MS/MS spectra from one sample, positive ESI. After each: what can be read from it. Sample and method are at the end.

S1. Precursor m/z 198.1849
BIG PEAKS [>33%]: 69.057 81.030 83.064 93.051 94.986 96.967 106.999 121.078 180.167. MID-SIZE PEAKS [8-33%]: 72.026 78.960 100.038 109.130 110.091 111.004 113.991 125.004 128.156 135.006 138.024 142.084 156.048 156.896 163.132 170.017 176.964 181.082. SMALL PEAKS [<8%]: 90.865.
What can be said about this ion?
Best ion formula, uncertain: C12H24NO+. Some main peaks are unassigned, so the spectrum may be mixed. RT 74.3 min. Collision energy 35.

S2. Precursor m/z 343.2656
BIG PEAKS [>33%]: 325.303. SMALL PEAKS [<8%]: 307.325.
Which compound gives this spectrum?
Best ion formula, uncertain: C20H39O2S+. A better scan would help confirm this. Some main peaks are unassigned, so the spectrum may be mixed. RT 74.7 min. Collision energy 35.

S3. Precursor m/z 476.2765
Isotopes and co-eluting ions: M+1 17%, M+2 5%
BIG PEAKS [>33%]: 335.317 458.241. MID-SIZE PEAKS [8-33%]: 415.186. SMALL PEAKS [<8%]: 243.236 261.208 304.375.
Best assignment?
Formula candidates: C21H44NNaO7P+ (71% of fragment height). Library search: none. RT 74.9 min. Collision energy 35.

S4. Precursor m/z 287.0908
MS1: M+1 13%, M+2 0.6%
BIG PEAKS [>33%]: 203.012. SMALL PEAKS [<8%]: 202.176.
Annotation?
Best ion formula, uncertain: C16H15O5+. Class: Coumarins and derivatives. A better scan would help confirm this. RT 75.2 min. Collision energy 35.
Chance of each structure for C16H14O5 [M+H]+: Oxypeucedanin, CC1(C)OC1COc1c2ccoc2cc2oc(=O)ccc12: 0.21; Heraclenin, CC1(C)OC1COc1c2occc2cc2ccc(=O)oc12: 0.04; something else: 0.75

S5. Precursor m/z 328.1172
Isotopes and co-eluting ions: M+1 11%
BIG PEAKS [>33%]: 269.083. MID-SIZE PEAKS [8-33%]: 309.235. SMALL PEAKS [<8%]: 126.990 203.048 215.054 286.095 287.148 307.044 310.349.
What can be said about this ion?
Best ion formula, uncertain: C18H18NO5+. Another ion of the same compound would help confirm this. RT 75.3 min. Collision energy 35.

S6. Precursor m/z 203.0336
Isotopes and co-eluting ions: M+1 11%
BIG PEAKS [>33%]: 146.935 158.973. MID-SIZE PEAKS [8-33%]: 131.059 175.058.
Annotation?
Best ion formula, uncertain: C11H7O4+. May be an in-source fragment. Some main peaks are unassigned, so the spectrum may be mixed. RT 75.3 min. Collision energy 35.

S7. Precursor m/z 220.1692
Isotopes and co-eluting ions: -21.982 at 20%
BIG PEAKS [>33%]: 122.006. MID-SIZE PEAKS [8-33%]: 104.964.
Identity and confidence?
Best ion formula, uncertain: C14H22NO+. A better scan would help confirm this. Some main peaks are unassigned, so the spectrum may be mixed. RT 75.7 min. Collision energy 35.

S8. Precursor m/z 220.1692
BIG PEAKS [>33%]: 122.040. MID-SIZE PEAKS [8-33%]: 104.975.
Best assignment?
Best ion formula, uncertain: C14H22NO+. A better scan would help confirm this. Some main peaks are unassigned, so the spectrum may be mixed. The spectrum may be mixed. RT 75.8 min. Collision energy 35.

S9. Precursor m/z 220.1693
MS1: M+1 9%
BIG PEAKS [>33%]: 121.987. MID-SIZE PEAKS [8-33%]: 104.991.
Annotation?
Best ion formula, uncertain: C14H22NO+. A better scan would help confirm this. Some main peaks are unassigned, so the spectrum may be mixed. RT 75.8 min. Collision energy 35.

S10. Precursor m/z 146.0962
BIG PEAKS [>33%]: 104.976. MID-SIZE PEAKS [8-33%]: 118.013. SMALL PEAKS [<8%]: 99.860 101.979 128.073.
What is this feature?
Best ion formula, uncertain: C10H12N+. Some main peaks are unassigned, so the spectrum may be mixed. The spectrum may be mixed. RT 76.2 min. Collision energy 35.

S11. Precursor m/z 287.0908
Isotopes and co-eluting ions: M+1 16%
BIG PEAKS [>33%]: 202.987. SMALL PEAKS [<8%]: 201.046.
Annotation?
Best ion formula, uncertain: C16H15O5+. A better scan would help confirm this. Some main peaks are unassigned, so the spectrum may be mixed. RT 76.4 min. Collision energy 35.

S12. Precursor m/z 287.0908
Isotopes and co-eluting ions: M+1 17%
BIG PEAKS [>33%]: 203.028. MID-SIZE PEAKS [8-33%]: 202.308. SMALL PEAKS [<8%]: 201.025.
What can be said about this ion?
Best ion formula, uncertain: C16H15O5+. A better scan would help confirm this. Some main peaks are unassigned, so the spectrum may be mixed. RT 76.4 min. Collision energy 35.

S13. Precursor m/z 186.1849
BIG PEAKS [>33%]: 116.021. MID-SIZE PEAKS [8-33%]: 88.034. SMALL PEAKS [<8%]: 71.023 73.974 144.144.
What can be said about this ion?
Best ion formula, uncertain: C11H24NO+. A better scan would help confirm this. Some main peaks are unassigned, so the spectrum may be mixed. RT 76.5 min. Collision energy 35.

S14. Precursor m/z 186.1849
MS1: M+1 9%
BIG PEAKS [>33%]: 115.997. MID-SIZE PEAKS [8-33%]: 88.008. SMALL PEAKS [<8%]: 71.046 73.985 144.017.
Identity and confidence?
Best ion formula, uncertain: C11H24NO+. A better scan would help confirm this. Some main peaks are unassigned, so the spectrum may be mixed. RT 76.9 min. Collision energy 35.

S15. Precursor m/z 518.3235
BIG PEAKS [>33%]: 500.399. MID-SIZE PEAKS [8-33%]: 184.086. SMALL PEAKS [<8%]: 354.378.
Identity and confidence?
Best ion formula, uncertain: C26H49NO7P+. A better scan would help confirm this. Some main peaks are unassigned, so the spectrum may be mixed. The spectrum may be mixed. RT 77.0 min. Collision energy 35.

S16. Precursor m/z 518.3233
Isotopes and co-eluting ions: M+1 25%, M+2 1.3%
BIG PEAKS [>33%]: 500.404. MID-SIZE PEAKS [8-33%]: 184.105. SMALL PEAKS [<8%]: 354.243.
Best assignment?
Best ion formula, uncertain: C26H49NO7P+. A better scan would help confirm this. Some main peaks are unassigned, so the spectrum may be mixed. RT 77.0 min. Collision energy 35.

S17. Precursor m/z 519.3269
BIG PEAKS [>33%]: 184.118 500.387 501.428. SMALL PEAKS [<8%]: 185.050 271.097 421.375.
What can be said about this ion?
Best ion formula, uncertain: C26H49NO7P+. What was isolated is the M+1 isotope of that ion. The spectrum may be mixed. RT 77.1 min. Collision energy 35.

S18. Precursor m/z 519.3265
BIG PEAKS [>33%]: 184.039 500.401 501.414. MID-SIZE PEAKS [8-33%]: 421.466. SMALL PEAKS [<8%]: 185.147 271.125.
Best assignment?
Best ion formula, uncertain: C26H49NO7P+. What was isolated is the M+1 isotope of that ion. The spectrum may be mixed. RT 77.5 min. Collision energy 35.

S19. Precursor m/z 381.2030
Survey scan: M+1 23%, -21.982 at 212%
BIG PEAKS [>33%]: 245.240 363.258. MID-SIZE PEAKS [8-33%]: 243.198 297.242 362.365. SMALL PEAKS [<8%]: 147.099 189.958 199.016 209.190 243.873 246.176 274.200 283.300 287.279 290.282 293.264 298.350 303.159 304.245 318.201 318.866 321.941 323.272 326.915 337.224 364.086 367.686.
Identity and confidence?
Best ion formula, uncertain: C22H30NaO4+. Another ion of the same compound would help confirm this. Some main peaks are unassigned, so the spectrum may be mixed. RT 78.2 min. Collision energy 35.

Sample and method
Listed for the study as a whole: Petroselinum crispum, blank sample
Instrument: LTQ-FT (Thermo Fisher Scientific)
Sample metadata: organism: Petroselinum crispum; cultivar: Paramount; treatment: cultivation shelf grown; tissue: shoot
Title: LC-MS analysis of parsley
Accession: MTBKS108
